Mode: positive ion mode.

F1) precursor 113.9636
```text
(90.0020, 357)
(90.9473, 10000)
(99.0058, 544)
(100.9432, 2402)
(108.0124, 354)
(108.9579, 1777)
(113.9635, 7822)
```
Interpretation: Likely inorganic or metal-containing ion. Eluted at 605 s.

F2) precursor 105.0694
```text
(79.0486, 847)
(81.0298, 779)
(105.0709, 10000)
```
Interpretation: Composition C8H9+; not identified further. A better scan would help confirm this. Eluted at 615 s.

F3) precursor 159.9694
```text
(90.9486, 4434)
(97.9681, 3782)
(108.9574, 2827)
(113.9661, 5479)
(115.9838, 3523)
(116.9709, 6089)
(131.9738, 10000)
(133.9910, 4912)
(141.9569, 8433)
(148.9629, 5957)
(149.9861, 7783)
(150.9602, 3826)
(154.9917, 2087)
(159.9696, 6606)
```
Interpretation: Best ion formula, uncertain: C4H2NO4S+. A better scan would help confirm this. Much of the strong signal is not assigned to this ion. Eluted at 606 s.

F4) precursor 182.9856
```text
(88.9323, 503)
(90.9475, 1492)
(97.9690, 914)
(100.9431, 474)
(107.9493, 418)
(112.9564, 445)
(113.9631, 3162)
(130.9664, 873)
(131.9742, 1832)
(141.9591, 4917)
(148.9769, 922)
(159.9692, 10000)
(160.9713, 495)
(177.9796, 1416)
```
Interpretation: Likely inorganic or metal-containing ion. Eluted at 606 s.

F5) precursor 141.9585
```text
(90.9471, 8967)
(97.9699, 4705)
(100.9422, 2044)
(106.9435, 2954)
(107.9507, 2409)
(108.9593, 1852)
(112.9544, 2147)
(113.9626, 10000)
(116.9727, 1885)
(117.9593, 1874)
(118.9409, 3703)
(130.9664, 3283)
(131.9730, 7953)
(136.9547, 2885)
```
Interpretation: Likely inorganic or metal-containing ion. Eluted at 608 s.

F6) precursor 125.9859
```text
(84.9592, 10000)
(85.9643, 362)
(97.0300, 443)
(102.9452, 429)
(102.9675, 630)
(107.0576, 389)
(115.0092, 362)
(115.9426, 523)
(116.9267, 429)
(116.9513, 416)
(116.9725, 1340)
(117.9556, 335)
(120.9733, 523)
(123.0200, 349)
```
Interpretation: Likely inorganic or metal-containing ion. A better scan would help confirm this. Eluted at 615 s.

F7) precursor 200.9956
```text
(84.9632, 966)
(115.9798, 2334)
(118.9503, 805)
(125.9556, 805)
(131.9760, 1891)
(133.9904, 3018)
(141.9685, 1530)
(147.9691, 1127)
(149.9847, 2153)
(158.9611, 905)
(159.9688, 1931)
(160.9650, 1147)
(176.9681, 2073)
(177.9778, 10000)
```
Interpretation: Likely inorganic or metal-containing ion. A better scan would help confirm this. Eluted at 619 s.

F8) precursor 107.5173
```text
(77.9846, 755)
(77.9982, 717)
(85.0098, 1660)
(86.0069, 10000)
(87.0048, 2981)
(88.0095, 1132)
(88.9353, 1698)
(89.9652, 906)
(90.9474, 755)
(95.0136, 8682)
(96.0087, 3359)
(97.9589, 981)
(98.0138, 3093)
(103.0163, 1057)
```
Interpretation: Formula: undetermined. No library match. Eluted at 615 s.

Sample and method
Species: Escherichia coli
MS platform: maXis 4G
Preparation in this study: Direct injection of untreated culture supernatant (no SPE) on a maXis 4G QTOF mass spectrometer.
Setting: American Gut bloom isolates
Material: culture supernatant
Extract: untreated, no SPE
Method: direct injection, maXis 4G
Project: AMG Bloom Attack untreated supernatant
Tags: bloom, bacteria, cultures
